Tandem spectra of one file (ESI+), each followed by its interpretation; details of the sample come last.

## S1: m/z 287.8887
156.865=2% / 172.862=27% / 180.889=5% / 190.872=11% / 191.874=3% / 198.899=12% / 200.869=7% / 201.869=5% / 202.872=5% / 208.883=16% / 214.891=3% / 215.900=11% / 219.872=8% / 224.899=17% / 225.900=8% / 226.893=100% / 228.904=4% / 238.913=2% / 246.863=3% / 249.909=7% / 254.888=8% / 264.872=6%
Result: Reads as inorganic or metal-containing ion. RT 12.5 min.

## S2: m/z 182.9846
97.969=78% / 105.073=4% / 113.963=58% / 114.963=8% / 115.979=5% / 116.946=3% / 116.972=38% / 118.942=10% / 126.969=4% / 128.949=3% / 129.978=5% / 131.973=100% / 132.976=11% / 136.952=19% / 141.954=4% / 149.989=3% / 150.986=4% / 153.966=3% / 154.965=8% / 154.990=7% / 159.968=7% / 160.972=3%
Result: Reads as inorganic or metal-containing ion. RT 12.5 min.

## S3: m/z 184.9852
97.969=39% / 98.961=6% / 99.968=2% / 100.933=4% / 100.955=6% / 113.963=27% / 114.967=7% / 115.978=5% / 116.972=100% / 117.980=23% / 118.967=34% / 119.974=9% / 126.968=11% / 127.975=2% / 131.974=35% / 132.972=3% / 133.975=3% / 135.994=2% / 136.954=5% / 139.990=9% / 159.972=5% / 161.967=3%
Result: Reads as inorganic or metal-containing ion. RT 12.4 min.

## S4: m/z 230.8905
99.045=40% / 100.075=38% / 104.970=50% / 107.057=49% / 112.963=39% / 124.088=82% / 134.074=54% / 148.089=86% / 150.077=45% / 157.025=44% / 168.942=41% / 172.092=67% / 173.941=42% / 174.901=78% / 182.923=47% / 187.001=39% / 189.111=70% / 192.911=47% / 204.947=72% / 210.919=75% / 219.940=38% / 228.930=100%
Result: Reads as inorganic or metal-containing ion. RT 12.7 min.

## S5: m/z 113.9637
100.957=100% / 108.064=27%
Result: Reads as inorganic or metal-containing ion. RT 12.4 min.

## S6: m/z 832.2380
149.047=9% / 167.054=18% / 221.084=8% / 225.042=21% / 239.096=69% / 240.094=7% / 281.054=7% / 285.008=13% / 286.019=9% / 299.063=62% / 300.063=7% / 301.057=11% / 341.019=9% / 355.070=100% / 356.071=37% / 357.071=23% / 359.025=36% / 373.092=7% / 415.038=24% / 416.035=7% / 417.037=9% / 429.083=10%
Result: Reads as siloxane background ion. RT 12.6 min.

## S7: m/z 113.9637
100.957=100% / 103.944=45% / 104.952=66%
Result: Reads as inorganic or metal-containing ion. RT 12.4 min.

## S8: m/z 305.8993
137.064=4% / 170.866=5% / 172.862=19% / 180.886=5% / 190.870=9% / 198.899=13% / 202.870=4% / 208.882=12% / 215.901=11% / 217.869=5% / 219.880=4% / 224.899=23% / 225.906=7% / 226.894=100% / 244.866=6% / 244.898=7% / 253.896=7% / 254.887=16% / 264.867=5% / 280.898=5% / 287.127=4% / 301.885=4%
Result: Reads as inorganic or metal-containing ion. RT 12.5 min.

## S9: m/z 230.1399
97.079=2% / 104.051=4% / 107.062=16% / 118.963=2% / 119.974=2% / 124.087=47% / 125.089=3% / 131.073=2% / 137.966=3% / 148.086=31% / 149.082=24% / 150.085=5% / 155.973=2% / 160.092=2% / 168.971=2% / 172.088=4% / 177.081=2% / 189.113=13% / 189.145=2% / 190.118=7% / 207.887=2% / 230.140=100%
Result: Ion formula C12H16N5+; adduct and structure open. Likely class: Diazines. A better scan would help confirm this. RT 12.3 min.

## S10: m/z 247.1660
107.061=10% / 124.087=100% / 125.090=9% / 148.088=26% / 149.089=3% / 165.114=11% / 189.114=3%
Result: Peaks explained: 165.114 C8H13N4+, 148.088 C8H10N3+, 124.087 C6H10N3+. Ion formula probably C12H19N6+. RT 12.3 min.

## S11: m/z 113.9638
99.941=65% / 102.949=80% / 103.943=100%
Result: Reads as inorganic or metal-containing ion. A better scan would help confirm this. RT 12.4 min.

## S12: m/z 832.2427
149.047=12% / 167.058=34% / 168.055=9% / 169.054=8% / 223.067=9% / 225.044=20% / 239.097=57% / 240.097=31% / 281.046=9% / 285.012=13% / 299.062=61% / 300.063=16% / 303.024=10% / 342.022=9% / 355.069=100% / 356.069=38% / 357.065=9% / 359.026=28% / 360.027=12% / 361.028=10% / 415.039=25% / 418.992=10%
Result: Reads as siloxane background ion. RT 13.7 min.

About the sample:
Organism: Acer (maple)
MS platform: maXis
Study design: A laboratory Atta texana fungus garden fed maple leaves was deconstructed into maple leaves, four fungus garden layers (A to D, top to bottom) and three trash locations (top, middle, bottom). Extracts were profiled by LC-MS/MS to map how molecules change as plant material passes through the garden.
Run details: extract: dichloromethane-methanol (2:1); method: C18 reversed phase LC, maXis Q-TOF, ESI positive; material: maple leaves
Dataset: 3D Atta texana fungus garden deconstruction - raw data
